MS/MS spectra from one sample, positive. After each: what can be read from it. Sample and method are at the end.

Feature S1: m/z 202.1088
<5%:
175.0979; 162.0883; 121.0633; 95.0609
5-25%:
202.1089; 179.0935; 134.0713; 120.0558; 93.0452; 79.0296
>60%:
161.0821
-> Fragments with one fitting formula: 161.0821 C8H9N4+, 134.0713 C7H8N3+, 120.0558 C6H6N3+, 93.0452 C5H5N2+. Retention 10.2 min.

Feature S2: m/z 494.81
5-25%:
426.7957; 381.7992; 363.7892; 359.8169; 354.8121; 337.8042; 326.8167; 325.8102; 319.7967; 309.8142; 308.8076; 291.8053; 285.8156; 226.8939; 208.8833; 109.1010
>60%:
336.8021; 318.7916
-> Reads as inorganic or metal-containing ion. (p = 0.80). Retention 10.3 min.

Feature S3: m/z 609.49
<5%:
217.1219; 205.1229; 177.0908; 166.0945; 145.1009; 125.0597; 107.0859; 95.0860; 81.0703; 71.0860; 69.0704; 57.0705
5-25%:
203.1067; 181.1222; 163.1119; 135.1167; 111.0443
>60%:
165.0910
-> Fragments with one fitting formula: 165.0910 C10H13O2+, 163.1119 C11H15O+, 135.1167 C10H15+, 111.0443 C6H7O2+. Retention 10.2 min.

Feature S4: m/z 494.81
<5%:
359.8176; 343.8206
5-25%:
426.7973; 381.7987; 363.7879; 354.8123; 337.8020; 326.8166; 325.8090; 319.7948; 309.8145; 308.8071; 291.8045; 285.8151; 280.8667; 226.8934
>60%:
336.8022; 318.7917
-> Reads as inorganic or metal-containing ion. (p = 0.80). Retention 10.2 min.

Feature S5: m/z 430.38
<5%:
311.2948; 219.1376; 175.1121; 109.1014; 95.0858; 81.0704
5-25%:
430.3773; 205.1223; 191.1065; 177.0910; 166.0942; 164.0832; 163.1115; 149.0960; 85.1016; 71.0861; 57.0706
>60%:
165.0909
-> Fragments with one fitting formula: 163.1115 C11H15O+, 149.0960 C10H13O+, 85.1016 C6H13+. Retention 10.1 min.

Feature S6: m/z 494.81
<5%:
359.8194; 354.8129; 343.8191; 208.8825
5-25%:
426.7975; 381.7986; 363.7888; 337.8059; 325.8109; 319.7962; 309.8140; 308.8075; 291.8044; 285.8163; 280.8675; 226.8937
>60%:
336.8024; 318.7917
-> Reads as inorganic or metal-containing ion. (p = 0.80). Retention 10.1 min.

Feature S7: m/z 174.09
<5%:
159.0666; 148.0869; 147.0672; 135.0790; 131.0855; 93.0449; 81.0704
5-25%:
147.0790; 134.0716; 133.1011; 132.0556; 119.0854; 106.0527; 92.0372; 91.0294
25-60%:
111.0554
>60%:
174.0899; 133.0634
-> Fragments with one fitting formula: 134.0716 C7H8N3+, 132.0556 C7H6N3+, 131.0855 C10H11+, 119.0854 C9H11+. Retention 10.2 min.

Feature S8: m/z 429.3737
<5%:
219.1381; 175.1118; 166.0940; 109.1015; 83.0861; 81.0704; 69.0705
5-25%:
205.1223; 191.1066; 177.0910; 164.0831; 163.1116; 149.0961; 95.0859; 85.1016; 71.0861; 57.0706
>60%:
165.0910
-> Fragments with one fitting formula: 163.1116 C11H15O+, 149.0961 C10H13O+, 95.0859 C7H11+, 85.1016 C6H13+. Retention 10.2 min.

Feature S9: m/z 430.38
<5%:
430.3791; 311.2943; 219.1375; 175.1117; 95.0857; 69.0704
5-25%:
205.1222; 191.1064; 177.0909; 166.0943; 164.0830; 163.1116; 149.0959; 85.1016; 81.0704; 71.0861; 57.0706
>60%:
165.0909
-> Fragments with one fitting formula: 163.1116 C11H15O+, 149.0959 C10H13O+, 85.1016 C6H13+, 81.0704 C6H9+. Retention 10.2 min.

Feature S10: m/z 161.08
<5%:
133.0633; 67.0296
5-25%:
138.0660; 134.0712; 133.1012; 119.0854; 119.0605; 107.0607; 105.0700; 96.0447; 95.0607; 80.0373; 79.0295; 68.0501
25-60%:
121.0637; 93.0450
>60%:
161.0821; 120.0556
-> Fragments with one fitting formula: 107.0607 C6H7N2+, 96.0447 C5H6NO+, 95.0607 C5H7N2+, 93.0450 C5H5N2+, 79.0295 C4H3N2+. Retention 10.2 min.

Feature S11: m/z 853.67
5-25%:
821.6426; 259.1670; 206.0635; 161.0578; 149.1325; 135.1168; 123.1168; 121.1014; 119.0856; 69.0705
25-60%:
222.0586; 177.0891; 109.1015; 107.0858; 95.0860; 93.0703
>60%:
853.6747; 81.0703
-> Fragments with one fitting formula: 149.1325 C11H17+, 135.1168 C10H15+, 123.1168 C9H15+, 119.0856 C9H11+, 109.1015 C8H13+, 107.0858 C8H11+, 95.0860 C7H11+, 93.0703 C7H9+, 81.0703 C6H9+. Retention 10.1 min.

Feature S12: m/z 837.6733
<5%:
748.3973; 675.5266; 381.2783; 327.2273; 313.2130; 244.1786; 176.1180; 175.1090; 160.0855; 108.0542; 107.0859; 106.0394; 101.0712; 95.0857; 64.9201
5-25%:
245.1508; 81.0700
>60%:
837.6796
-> Fragments with one fitting formula: 107.0859 C8H11+, 101.0712 C4H9N2O+, 95.0857 C7H11+, 81.0700 C6H9+. Retention 10.2 min.

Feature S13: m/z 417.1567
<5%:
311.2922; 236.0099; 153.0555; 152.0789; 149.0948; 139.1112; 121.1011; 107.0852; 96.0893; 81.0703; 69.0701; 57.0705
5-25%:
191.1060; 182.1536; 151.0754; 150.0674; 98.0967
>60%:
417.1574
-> Fragments with one fitting formula: 151.0754 C9H11O2+, 107.0852 C8H11+, 98.0967 C6H12N+, 81.0703 C6H9+, 69.0701 C5H9+. Retention 10.2 min.

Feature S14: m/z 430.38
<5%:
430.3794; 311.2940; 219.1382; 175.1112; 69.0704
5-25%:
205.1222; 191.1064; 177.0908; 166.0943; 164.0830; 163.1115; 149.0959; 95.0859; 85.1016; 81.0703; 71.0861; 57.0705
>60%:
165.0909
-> Fragments with one fitting formula: 163.1115 C11H15O+, 149.0959 C10H13O+, 95.0859 C7H11+, 85.1016 C6H13+, 81.0703 C6H9+. Retention 10.2 min.

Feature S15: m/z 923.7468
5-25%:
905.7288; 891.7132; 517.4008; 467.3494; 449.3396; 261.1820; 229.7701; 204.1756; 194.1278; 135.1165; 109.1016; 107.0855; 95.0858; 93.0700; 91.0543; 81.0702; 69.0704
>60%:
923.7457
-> Fragments with one fitting formula: 135.1165 C10H15+, 109.1016 C8H13+, 107.0855 C8H11+, 95.0858 C7H11+, 93.0700 C7H9+, 91.0543 C7H7+, 81.0702 C6H9+. Retention 10.2 min.

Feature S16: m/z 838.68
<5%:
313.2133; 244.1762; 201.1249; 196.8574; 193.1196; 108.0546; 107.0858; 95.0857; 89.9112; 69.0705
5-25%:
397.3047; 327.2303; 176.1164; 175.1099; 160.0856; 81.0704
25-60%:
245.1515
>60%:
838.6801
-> Fragments with one fitting formula: 107.0858 C8H11+, 95.0857 C7H11+, 81.0704 C6H9+. Retention 10.1 min.

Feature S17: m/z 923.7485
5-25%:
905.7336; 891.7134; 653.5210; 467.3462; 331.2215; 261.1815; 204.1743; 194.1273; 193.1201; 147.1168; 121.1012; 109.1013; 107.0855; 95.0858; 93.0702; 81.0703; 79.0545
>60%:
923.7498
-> Fragments with one fitting formula: 147.1168 C11H15+, 109.1013 C8H13+, 107.0855 C8H11+, 95.0858 C7H11+, 93.0702 C7H9+, 81.0703 C6H9+, 79.0545 C6H7+. Retention 10.3 min.

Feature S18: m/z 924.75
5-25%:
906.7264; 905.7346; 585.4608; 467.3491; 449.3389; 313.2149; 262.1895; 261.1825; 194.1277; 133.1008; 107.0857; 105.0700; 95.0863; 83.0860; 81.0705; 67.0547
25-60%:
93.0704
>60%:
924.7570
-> Fragments with one fitting formula: 107.0857 C8H11+, 105.0700 C8H9+, 93.0704 C7H9+, 83.0860 C6H11+, 67.0547 C5H7+. Retention 10.2 min.

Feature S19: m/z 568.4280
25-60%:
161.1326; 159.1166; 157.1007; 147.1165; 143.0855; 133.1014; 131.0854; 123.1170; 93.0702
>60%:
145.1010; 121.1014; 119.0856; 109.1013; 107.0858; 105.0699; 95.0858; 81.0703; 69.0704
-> Fragments with one fitting formula: 161.1326 C12H17+, 159.1166 C12H15+, 147.1165 C11H15+, 145.1010 C11H13+, 143.0855 C11H11+, 133.1014 C10H13+, 131.0854 C10H11+, 123.1170 C9H15+, 119.0856 C9H11+, 109.1013 C8H13+, 107.0858 C8H11+, 105.0699 C8H9+, 95.0858 C7H11+, 93.0702 C7H9+, 81.0703 C6H9+, 69.0704 C5H9+. Retention 10.2 min.

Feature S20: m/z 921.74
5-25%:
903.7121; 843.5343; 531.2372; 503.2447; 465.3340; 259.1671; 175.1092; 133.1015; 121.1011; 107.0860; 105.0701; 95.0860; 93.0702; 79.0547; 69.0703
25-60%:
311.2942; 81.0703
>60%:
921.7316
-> Fragments with one fitting formula: 133.1015 C10H13+, 107.0860 C8H11+, 105.0701 C8H9+, 95.0860 C7H11+, 93.0702 C7H9+, 81.0703 C6H9+, 79.0547 C6H7+, 69.0703 C5H9+. Retention 10.2 min.

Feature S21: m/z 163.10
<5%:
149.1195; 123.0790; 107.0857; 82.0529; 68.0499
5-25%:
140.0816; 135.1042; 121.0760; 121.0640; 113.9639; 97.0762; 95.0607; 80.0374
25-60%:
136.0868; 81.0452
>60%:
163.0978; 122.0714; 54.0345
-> Fragments with one fitting formula: 95.0607 C5H7N2+, 81.0452 C4H5N2+. Retention 10.2 min.

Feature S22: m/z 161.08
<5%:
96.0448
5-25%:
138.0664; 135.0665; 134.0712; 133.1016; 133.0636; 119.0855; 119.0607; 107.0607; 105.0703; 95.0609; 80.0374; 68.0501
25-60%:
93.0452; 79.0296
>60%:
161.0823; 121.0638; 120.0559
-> Fragments with one fitting formula: 107.0607 C6H7N2+, 96.0448 C5H6NO+, 95.0609 C5H7N2+, 93.0452 C5H5N2+, 79.0296 C4H3N2+. Retention 10.1 min.

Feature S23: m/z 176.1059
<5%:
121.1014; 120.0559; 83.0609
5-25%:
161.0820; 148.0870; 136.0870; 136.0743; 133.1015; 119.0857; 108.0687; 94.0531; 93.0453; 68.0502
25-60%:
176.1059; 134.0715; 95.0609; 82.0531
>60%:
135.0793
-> Fragments with one fitting formula: 161.0820 C8H9N4+, 148.0870 C8H10N3+, 136.0870 C7H10N3+, 134.0715 C7H8N3+, 133.1015 C10H13+, 119.0857 C9H11+. Retention 10.1 min.

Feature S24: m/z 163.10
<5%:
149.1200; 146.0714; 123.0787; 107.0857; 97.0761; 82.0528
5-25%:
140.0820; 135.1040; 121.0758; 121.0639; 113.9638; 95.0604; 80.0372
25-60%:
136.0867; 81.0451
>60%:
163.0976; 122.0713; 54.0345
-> Fragments with one fitting formula: 81.0451 C4H5N2+. Retention 10.2 min.

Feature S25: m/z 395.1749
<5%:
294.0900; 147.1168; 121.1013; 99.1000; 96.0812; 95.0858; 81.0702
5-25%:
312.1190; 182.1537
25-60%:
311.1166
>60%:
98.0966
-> Fragments with one fitting formula: 98.0966 C6H12N+. Retention 10.2 min.

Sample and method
Organism or sample type: Euphorbiaceae
Acquired on: Q-Exactive Plus
Preparation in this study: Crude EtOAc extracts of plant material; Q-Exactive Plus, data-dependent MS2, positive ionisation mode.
Method: Q-Exactive Plus, ddMS2, positive mode
Setting: New Caledonia
Extract: ethyl acetate
Material: plant crude extract
Title: New Caledonian Euphorbiaceae part1
Accession: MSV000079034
